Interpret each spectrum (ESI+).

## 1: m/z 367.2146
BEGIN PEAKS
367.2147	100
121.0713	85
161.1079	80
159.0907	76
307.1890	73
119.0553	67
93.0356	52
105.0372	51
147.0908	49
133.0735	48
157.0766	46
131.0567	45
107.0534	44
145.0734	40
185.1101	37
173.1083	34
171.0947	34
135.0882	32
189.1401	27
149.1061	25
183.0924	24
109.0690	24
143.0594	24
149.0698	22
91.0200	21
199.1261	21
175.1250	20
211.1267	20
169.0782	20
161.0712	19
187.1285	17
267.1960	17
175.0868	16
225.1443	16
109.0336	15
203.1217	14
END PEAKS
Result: By mass alone: 161.1079 C10H13N2+, 157.0766 C10H9N2+. RT = 6.6 min

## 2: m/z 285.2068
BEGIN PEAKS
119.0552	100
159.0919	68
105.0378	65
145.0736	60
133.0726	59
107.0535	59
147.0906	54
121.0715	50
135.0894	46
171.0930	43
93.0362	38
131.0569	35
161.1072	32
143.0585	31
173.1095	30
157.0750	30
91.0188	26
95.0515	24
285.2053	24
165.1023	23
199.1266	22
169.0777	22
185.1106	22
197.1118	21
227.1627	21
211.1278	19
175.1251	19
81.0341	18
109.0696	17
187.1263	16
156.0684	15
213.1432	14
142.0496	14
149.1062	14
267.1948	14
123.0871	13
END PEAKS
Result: Losses from the precursor: H2O to 267.1948. By mass alone: 161.1072 C10H13N2+, 159.0919 C10H11N2+, 81.0341 C5H5O+. RT = 6.6 min

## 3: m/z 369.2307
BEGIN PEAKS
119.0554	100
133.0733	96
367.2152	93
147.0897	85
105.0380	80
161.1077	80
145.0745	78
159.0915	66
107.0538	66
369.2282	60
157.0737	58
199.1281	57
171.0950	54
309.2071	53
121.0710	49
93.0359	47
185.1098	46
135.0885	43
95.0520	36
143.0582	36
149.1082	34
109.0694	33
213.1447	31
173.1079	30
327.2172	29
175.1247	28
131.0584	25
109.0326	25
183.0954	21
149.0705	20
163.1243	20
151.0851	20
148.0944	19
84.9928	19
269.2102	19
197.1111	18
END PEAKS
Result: By mass alone: 173.1079 C11H13N2+, 161.1077 C10H13N2+, 159.0915 C10H11N2+. RT = 6.6 min

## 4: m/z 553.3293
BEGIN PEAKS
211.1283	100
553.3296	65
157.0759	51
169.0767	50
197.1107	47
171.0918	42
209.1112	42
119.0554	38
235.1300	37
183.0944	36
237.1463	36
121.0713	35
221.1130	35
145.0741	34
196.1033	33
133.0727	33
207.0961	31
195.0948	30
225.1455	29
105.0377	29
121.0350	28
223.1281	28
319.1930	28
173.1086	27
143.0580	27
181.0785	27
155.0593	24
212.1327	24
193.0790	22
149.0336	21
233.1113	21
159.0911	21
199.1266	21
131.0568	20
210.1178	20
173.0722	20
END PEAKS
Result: By mass alone: 171.0918 C11H11N2+, 159.0911 C10H11N2+, 157.0759 C10H9N2+. RT = 6.8 min

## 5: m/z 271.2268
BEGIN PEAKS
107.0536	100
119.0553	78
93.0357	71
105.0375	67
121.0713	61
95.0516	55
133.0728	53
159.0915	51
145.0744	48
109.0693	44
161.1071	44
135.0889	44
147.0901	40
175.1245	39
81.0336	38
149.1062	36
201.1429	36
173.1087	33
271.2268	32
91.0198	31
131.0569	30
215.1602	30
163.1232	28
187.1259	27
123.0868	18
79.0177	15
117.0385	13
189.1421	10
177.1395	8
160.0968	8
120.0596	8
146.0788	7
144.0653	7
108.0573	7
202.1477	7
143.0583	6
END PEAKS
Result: No annotation. RT = 6.8 min

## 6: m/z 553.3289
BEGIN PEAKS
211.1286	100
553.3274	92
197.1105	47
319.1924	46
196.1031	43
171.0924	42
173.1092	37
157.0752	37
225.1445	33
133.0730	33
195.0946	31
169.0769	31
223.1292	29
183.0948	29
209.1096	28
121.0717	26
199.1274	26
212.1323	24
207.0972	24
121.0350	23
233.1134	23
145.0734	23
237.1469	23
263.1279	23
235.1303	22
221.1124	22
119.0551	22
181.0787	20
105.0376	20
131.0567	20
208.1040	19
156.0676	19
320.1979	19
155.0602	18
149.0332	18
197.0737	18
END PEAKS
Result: Unassigned. RT = 7.2 min

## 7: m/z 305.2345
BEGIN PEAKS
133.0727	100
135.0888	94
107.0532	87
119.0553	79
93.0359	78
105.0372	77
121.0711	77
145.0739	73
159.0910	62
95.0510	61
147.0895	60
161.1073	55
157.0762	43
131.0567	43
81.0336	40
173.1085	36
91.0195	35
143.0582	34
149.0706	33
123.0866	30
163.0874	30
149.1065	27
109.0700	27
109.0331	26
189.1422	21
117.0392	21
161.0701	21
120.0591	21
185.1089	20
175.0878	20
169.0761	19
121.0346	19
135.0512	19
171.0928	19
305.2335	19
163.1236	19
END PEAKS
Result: By mass alone: 163.1236 C10H15N2+, 161.1073 C10H13N2+, 159.0910 C10H11N2+, 81.0336 C5H5O+. RT = 7.2 min

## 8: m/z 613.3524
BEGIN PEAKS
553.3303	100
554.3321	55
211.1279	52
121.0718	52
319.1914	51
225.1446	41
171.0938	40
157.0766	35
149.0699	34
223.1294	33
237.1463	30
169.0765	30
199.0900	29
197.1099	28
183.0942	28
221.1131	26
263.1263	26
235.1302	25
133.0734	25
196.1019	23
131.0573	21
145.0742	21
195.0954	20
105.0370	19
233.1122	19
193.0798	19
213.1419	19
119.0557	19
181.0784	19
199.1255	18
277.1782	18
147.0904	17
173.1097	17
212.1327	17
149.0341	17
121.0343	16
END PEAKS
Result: Losses from the precursor: C2H4O2 to 553.3303. By mass alone: 169.0765 C11H9N2+, 157.0766 C10H9N2+. RT = 7.2 min

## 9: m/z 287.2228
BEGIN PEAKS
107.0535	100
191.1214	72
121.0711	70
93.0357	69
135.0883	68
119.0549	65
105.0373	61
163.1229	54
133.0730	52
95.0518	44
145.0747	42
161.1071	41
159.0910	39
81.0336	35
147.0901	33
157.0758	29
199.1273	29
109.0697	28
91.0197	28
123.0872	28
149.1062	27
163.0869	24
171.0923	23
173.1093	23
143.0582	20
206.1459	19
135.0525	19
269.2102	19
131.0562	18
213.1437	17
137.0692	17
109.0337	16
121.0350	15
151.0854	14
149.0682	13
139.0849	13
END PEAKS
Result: By mass alone: 171.0923 C11H11N2+, 163.1229 C10H15N2+, 161.1071 C10H13N2+, 157.0758 C10H9N2+, 81.0336 C5H5O+. RT = 7.3 min

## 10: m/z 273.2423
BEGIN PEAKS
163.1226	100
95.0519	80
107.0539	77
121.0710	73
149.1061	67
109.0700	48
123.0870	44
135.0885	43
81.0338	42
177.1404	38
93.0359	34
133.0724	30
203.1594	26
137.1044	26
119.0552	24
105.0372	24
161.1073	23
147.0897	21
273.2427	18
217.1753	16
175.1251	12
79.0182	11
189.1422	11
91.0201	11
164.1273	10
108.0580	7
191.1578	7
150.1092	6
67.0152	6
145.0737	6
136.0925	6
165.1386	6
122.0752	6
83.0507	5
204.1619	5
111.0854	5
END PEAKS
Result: Not annotated. RT = 7.3 min

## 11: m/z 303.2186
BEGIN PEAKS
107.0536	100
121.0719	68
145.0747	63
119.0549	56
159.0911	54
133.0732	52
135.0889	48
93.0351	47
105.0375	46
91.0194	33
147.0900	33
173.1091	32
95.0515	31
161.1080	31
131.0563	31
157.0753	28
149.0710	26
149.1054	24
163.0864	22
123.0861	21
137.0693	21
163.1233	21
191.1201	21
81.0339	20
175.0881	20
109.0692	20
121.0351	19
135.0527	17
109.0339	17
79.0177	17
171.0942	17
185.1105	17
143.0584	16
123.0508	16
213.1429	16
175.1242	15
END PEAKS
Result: By mass alone: 163.1233 C10H15N2+, 159.0911 C10H11N2+, 81.0339 C5H5O+, 79.0177 C5H3O+. RT = 7.5 min

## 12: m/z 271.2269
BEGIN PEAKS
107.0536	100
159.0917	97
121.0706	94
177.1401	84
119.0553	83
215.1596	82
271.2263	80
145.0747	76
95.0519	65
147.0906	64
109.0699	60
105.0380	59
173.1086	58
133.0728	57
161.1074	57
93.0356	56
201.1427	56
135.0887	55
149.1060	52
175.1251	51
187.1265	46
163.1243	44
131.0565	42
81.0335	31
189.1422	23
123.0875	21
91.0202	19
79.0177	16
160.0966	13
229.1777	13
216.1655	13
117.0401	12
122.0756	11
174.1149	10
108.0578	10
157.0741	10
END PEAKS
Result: Unassigned. RT = 7.6 min

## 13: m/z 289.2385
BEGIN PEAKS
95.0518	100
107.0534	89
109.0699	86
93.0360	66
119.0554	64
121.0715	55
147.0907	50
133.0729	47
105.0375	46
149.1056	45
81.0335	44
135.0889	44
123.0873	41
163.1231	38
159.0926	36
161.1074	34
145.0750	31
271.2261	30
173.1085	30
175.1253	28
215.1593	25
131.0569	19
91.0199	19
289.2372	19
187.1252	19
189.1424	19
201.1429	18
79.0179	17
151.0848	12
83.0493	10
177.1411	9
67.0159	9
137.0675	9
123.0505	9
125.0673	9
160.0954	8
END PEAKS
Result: By mass alone: 163.1231 C10H15N2+, 161.1074 C10H13N2+, 83.0493 C5H7O+, 81.0335 C5H5O+, 79.0179 C5H3O+. RT = 7.6 min

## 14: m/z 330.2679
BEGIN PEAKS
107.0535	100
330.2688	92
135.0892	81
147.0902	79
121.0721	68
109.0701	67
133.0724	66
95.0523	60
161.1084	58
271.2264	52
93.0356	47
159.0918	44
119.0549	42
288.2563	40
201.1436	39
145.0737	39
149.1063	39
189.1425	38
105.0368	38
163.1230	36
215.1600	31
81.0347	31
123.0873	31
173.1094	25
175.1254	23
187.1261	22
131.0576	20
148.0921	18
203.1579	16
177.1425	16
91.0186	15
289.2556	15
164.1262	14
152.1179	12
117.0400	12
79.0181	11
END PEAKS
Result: Losses from the precursor: C2H2O to 288.2563. By mass alone: 79.0181 C5H3O+. RT = 7.6 min

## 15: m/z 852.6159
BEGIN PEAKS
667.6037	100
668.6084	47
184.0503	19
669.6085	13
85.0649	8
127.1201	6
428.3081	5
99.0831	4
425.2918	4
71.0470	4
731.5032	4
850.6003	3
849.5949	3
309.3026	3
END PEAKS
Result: Ion formula probably C48H87NO9P+. RT = 7.7 min.
Peaks:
  667.6037: C45H79O3+ (C3H8NO6P lost)
  85.0649: C5H9O+

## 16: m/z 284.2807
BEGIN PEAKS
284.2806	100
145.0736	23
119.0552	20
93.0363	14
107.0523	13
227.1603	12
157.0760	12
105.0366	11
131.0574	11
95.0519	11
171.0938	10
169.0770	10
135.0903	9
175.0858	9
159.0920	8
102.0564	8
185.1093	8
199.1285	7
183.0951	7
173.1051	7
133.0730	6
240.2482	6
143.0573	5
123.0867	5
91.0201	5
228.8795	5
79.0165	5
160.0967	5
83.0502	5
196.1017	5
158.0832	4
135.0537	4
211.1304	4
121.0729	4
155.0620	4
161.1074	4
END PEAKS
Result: No annotation. RT = 7.8 min

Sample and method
Source: Sarcophyton glaucum
MS platform: maXis
Extract: dichloromethane-methanol (1:1)
Method: C18 reverse phase, ESI positive, maXis
Genotype: clade F
Material: soft coral tissue, dried
Latitude and longitude as deposited: 7.70 N, 134.56 E
Dataset: Sarcophyton coral samples from Palau
